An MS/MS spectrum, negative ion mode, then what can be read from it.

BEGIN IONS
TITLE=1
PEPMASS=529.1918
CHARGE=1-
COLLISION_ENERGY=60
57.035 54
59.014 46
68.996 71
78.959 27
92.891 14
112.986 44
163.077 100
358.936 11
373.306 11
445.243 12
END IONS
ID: Small ions: 59.014 C2H3O2-, 57.035 C3H5O-. No confident formula. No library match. Retention time: 400 s.

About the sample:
Instrument: Thermo Q Exactive Orbitrap
Run details: run type: pooled QC; method: negative mode; material: Plant; chromatography: Reversed phase; ACQUITY UPLC BEH C18 (100 x 2.1mm,1.7um)
Title: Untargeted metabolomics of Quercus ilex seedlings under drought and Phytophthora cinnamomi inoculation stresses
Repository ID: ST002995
